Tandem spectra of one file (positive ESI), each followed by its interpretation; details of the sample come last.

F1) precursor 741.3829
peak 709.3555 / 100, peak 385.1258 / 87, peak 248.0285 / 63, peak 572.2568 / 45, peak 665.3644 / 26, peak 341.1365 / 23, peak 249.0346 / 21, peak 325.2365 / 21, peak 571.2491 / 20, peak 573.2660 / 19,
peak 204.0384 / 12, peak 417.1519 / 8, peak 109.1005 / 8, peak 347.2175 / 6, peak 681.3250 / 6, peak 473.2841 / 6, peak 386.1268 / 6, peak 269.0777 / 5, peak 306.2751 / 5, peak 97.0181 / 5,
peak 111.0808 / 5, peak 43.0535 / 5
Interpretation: Tentative composition C39H58NaO12+. Estimated probability 0.66. Retention 5.0 min.
Fragment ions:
  43.0535 C3H7+
  109.1005 C8H13+
  111.0808 C7H11O+
  204.0384 C9H9NaO4+•
  248.0285 C10H9NaO6+•
  269.0777 C14H14NaO4+
  325.2365 C19H33O4+
  347.2175 C19H32NaO4+
  473.2841 C26H42NaO6+
  681.3250 C36H50NaO11+ (loss of C3H8O)
  709.3555 C38H54NaO11+ (loss of CH4O)

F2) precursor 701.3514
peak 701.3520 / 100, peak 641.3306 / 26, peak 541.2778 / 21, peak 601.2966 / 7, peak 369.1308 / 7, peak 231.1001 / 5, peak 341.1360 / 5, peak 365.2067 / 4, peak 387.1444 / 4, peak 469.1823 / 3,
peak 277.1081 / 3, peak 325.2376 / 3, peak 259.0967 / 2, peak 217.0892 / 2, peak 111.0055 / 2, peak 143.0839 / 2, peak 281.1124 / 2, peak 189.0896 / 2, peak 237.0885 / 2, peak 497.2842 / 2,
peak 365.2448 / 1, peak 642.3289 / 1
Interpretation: Ion C36H54NaO12+, likely [M+Na]+ of C36H54O12; structure open. Estimated probability 0.89. Retention 4.9 min.
Structure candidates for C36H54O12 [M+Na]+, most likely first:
  CC=C(C)C(=O)OC1C(C)=C2C(C1OC(=O)CCCCCCCCC)C(C)(OC(C)=O)CC(OC(=O)CCC)C1(O)C2OC(=O)C1(C)O (in silico): 0.11
  CC=C(C)C(=O)OC1C(C)=C2C(C1OC(=O)CCCCCCC)C(C)(OC(=O)CCC)CC(OC(=O)CCC)C1(O)C2OC(=O)C1(C)O: 0.09
  CC=C(C)C(=O)OC1C(C)=C2C(C1OC(=O)CCCCC(C)CC)C(C)(OC(C)=O)CC(OC(=O)C(C)CC)C1(O)C2OC(=O)C1(C)O: 0.06
  none of these: 0.74
Fragment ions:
  111.0055 C3H4NaO3+
  143.0839 C11H11+
  189.0896 C12H13O2+
  231.1001 C14H15O3+
  259.0967 C15H15O4+
  281.1124 C16H18NaO3+
  325.2376 C19H33O4+
  365.2067 C22H30NaO3+
  387.1444 C21H23O7+
  469.1823 C24H30NaO8+
  701.3520 C36H54NaO12+ (precursor)

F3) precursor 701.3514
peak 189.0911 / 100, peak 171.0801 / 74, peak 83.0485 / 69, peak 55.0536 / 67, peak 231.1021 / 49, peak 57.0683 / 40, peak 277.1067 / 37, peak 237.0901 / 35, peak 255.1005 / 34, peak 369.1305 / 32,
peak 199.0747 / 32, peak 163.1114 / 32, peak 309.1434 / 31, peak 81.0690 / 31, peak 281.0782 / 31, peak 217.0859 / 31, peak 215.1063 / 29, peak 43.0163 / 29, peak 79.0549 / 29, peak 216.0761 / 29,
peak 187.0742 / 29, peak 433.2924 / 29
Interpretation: Tentative composition C36H54NaO12+. This scan alone may not settle the call. Estimated probability 0.86. Retention 4.8 min.
Fragment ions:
  55.0536 C4H7+
  79.0549 C6H7+
  81.0690 C6H9+
  83.0485 C5H7O+
  163.1114 C11H15O+
  171.0801 C12H11O+
  187.0742 C12H11O2+
  189.0911 C12H13O2+
  199.0747 C13H11O2+
  215.1063 C14H15O2+
  217.0859 C13H13O3+
  237.0901 C16H13O2+
  255.1005 C16H15O3+
  277.1067 C15H17O5+
  309.1434 C18H22NaO3+

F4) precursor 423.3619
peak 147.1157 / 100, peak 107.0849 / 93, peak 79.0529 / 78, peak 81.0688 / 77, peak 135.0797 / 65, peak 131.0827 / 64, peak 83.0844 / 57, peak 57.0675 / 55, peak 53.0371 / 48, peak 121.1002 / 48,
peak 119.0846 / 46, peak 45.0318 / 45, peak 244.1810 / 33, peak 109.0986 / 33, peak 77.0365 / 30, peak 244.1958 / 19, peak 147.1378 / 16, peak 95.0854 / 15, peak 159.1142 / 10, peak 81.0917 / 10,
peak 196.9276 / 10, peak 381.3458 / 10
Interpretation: Tentative composition C30H47O+. Estimated probability 0.54. Retention 5.2 min.
Fragment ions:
  79.0529 C6H7+
  81.0688 C6H9+
  83.0844 C6H11+
  95.0854 C7H11+
  107.0849 C8H11+
  119.0846 C9H11+
  121.1002 C9H13+
  135.0797 C9H11O+
  147.1157 C11H15+
  244.1810 C17H24O+•

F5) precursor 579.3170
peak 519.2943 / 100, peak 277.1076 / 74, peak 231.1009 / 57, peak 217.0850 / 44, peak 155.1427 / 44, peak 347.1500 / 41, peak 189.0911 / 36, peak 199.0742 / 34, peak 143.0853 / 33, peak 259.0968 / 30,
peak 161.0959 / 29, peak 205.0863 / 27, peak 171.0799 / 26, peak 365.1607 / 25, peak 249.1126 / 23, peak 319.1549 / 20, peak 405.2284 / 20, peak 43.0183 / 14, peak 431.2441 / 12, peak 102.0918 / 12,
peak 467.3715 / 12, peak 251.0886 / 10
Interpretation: Ion C31H47O10+, likely [M+H]+ of C31H46O10; structure open. Estimated probability 0.76. Retention 4.9 min.
Fragment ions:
  43.0183 C2H3O+
  143.0853 C11H11+
  155.1427 C10H19O+
  161.0959 C11H13O+
  171.0799 C12H11O+
  189.0911 C12H13O2+
  199.0742 C13H11O2+
  205.0863 C12H13O3+
  217.0850 C13H13O3+
  231.1009 C14H15O3+
  249.1126 C14H17O4+
  251.0886 C13H15O5+
  259.0968 C15H15O4+
  277.1076 C15H17O5+
  519.2943 C29H43O8+ (loss of C2H4O2)

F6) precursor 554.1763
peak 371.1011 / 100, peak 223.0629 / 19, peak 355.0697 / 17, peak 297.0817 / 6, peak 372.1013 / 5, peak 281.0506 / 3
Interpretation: Reads as siloxane background ion. Estimated probability 0.95. Retention 5.3 min.

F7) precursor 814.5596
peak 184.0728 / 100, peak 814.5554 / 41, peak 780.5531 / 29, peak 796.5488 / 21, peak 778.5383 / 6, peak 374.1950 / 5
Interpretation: Tentative composition C44H81NO10P+. Likely class: Glycerophospholipids. Estimated probability 0.83. Retention 5.0 min.
Fragment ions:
  184.0728 C5H15NO4P+
  374.1950 C21H28NO5+
  778.5383 C44H77NO8P+ (loss of 2 H2O)
  796.5488 C44H79NO9P+ (loss of H2O)
  814.5554 C44H81NO10P+ (precursor)

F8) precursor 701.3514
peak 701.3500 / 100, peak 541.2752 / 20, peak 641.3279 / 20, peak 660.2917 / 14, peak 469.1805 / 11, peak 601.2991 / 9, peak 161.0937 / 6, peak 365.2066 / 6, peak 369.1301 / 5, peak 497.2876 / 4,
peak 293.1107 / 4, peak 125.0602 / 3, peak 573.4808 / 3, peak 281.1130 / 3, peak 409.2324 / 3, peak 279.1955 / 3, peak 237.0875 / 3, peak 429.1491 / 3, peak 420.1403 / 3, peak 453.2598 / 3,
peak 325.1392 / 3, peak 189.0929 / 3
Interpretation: Ion C36H54NaO12+, likely [M+Na]+ of C36H54O12; structure open. Estimated probability 0.84. Retention 4.9 min.
Structure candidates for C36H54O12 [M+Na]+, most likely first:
  CC=C(C)C(=O)OC1C(C)=C2C(C1OC(=O)CCCCCCCCC)C(C)(OC(C)=O)CC(OC(=O)CCC)C1(O)C2OC(=O)C1(C)O (in silico): 0.11
  CC=C(C)C(=O)OC1C(C)=C2C(C1OC(=O)CCCCCCC)C(C)(OC(=O)CCC)CC(OC(=O)CCC)C1(O)C2OC(=O)C1(C)O: 0.09
  CC=C(C)C(=O)OC1C(C)=C2C(C1OC(=O)CCCCC(C)CC)C(C)(OC(C)=O)CC(OC(=O)C(C)CC)C1(O)C2OC(=O)C1(C)O: 0.06
  none of these: 0.74
Fragment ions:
  125.0602 C7H9O2+
  161.0937 C9H14NaO+
  237.0875 C14H14NaO2+
  279.1955 C17H27O3+
  281.1130 C16H18NaO3+
  325.1392 C18H22NaO4+
  365.2066 C22H30NaO3+
  409.2324 C24H34NaO4+
  420.1403 C21H24O9+•
  429.1491 C21H26NaO8+
  469.1805 C24H30NaO8+
  701.3500 C36H54NaO12+ (precursor)

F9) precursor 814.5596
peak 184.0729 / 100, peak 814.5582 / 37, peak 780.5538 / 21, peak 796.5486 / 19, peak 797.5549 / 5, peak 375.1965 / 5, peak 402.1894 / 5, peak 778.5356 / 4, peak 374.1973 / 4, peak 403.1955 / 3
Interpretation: Tentative composition C44H81NO10P+. Likely class: Glycerophospholipids. Estimated probability 0.83. Retention 5.0 min.
Fragment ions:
  184.0729 C5H15NO4P+
  796.5486 C44H79NO9P+ (loss of H2O)
  814.5582 C44H81NO10P+ (precursor)

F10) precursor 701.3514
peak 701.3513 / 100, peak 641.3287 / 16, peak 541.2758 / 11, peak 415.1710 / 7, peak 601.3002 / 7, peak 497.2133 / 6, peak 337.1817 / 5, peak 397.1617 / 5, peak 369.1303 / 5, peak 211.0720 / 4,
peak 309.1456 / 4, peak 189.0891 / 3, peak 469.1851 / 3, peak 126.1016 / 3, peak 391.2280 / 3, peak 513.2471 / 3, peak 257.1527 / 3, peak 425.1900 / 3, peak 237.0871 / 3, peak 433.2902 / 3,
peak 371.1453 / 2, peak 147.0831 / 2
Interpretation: Tentative composition C36H54NaO12+. Estimated probability 0.78. Retention 4.8 min.
Fragment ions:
  189.0891 C12H13O2+
  211.0720 C12H12NaO2+
  237.0871 C14H14NaO2+
  257.1527 C17H21O2+
  391.2280 C17H36NaO8+
  425.1900 C23H30NaO6+
  497.2133 C26H34NaO8+
  513.2471 C29H37O8+
  601.3002 C33H45O10+
  701.3513 C36H54NaO12+ (precursor)

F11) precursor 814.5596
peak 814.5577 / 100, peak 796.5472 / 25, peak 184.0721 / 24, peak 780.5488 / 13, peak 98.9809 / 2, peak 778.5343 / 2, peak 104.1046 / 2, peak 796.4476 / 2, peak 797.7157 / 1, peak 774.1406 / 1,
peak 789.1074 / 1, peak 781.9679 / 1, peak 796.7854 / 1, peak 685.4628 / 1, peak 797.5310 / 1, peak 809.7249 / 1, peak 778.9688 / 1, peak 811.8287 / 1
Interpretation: Tentative composition C44H81NO10P+. Likely class: Glycerophospholipids. Estimated probability 0.83. Retention 5.0 min.
Fragment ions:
  184.0721 C5H15NO4P+
  778.5343 C44H77NO8P+ (loss of 2 H2O)
  796.5472 C44H79NO9P+ (loss of H2O)
  814.5577 C44H81NO10P+ (precursor)

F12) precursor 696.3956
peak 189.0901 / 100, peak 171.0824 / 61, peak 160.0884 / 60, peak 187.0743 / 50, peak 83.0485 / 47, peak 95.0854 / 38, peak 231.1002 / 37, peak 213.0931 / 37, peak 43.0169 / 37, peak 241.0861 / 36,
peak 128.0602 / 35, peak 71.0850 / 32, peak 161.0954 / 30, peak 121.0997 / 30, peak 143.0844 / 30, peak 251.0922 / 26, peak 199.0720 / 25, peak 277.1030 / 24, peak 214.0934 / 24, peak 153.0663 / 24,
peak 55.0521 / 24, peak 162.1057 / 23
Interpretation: Tentative composition C36H58NO12+. This scan alone may not settle the call. Estimated probability 0.85. Retention 4.9 min.
Fragment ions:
  43.0169 C2H3O+
  71.0850 C5H11+
  83.0485 C5H7O+
  95.0854 C7H11+
  121.0997 C9H13+
  143.0844 C11H11+
  160.0884 C11H12O+•
  161.0954 C11H13O+
  187.0743 C12H11O2+
  189.0901 C12H13O2+
  231.1002 C14H15O3+
  241.0861 C15H13O3+
  251.0922 C16H13NO2+•

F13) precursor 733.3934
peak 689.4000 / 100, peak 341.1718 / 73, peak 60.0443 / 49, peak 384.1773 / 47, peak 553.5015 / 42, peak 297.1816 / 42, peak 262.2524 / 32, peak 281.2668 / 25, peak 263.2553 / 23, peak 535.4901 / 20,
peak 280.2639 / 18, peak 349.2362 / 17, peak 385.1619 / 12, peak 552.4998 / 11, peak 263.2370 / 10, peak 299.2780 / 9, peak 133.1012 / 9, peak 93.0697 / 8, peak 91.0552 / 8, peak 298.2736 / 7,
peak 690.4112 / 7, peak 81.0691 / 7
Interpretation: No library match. No formula scored well. Mass differences fit CO2 to 689.4000. Fragments with one fitting formula: 133.1012 C10H13+, 93.0697 C7H9+, 81.0691 C6H9+, 60.0443 C2H6NO+. Retention 5.7 min.

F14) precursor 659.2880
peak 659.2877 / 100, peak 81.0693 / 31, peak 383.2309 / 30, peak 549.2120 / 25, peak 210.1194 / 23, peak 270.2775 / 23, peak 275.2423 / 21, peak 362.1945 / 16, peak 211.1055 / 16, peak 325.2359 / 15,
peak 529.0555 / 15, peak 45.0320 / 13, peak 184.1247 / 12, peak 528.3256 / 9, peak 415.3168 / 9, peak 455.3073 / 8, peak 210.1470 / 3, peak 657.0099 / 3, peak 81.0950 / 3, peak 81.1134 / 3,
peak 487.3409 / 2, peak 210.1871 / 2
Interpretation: [M+Na]+ of C33H50O8P2; best candidate, uncertain: CC(C)(C)c1ccc(OP2(=O)OCC3(CO2)COP(=O)(Oc2ccc(C(C)(C)C)cc2C(C)(C)C)OC3)c(C(C)(C)C)c1. Another ion of the same compound would help confirm this. Estimated probability 0.51. Retention 5.0 min.
Fragment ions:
  81.0693 C6H9+
  184.1247 C14H16+•
  325.2359 C19H33O4+
  659.2877 C33H50NaO8P2+ (precursor)

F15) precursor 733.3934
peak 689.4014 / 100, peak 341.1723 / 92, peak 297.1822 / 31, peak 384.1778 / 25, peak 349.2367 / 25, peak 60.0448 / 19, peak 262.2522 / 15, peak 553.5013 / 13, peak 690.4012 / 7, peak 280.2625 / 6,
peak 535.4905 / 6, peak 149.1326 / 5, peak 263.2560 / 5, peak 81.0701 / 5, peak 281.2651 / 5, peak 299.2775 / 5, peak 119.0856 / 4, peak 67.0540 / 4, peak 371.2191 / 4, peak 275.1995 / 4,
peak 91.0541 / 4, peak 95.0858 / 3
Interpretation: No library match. No formula scored well. Mass differences fit CO2 to 689.4014. Fragments with one fitting formula: 149.1326 C11H17+, 60.0448 C2H6NO+. Retention 5.7 min.

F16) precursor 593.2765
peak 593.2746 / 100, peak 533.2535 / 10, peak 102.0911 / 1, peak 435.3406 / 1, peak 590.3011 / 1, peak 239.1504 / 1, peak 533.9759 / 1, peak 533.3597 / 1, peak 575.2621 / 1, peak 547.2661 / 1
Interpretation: Tentative composition C35H37N4O5+. Estimated probability 0.65. Retention 5.1 min.
Fragment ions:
  102.0911 C5H12NO+
  533.2535 C33H33N4O3+ (loss of C2H4O2)
  547.2661 C34H35N4O3+ (loss of CH2O2)
  575.2621 C35H35N4O4+ (loss of H2O)
  593.2746 C35H37N4O5+ (precursor)

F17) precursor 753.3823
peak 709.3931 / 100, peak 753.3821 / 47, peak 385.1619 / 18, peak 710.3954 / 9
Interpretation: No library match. Formula candidates: C42H57O12+ (84% of fragment height). Mass differences fit CO2 to 709.3931. Retention 5.6 min.

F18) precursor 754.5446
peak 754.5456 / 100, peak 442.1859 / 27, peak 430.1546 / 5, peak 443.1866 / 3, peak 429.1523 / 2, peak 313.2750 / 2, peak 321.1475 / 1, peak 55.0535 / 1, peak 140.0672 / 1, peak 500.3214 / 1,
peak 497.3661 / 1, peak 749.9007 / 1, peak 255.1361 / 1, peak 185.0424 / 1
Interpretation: The ion is C40H77NNaO10+. Another ion of the same compound would help confirm this. Retention 5.8 min.

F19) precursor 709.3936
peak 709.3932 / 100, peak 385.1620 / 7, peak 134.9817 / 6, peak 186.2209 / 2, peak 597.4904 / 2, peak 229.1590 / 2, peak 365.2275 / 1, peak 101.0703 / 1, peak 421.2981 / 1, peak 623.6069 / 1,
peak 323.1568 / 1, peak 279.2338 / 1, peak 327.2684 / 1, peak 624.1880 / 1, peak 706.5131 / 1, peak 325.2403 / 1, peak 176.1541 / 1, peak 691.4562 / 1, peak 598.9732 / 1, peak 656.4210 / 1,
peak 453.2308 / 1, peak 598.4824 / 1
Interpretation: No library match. No formula scored well. Fragments with one fitting formula: 101.0703 C4H9N2O+. Retention 5.7 min.

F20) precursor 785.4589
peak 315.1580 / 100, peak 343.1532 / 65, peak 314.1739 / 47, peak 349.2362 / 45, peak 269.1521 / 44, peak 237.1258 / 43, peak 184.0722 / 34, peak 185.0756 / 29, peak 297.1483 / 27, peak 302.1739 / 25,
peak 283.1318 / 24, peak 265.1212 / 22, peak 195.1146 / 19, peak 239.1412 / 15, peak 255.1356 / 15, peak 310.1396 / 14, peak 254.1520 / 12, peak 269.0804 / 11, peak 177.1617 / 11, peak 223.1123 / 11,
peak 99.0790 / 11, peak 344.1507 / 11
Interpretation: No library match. No formula scored well. Retention 5.0 min.

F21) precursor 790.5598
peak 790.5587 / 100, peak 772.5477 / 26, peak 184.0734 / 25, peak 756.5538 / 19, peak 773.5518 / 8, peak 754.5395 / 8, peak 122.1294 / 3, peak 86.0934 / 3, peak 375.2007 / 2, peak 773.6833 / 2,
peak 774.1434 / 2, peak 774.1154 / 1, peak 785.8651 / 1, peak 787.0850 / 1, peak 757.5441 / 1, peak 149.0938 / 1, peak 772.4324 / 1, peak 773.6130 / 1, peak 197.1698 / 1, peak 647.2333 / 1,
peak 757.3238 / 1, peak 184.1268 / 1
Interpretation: Tentative composition C42H81NO10P+. Estimated probability 0.69. Retention 5.4 min.
Fragment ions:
  184.0734 C5H15NO4P+
  772.5477 C42H79NO9P+ (loss of H2O)
  790.5587 C42H81NO10P+ (precursor)

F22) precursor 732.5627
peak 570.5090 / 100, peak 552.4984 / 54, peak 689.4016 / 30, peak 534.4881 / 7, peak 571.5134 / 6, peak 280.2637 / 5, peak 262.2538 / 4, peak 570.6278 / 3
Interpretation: Tentatively the lipid HexCer 34:1;O4 (C40H77NO10, [M+H]+). Estimated probability 0.51. Retention 5.7 min.
Fragment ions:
  280.2637 C18H34NO+
  534.4881 C34H64NO3+
  552.4984 C34H66NO4+
  570.5090 C34H68NO5+

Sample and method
Species: Thapsia garganica
Preparation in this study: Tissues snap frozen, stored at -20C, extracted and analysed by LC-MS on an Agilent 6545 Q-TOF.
Dataset: Thapsia Chemical Defense
Tags: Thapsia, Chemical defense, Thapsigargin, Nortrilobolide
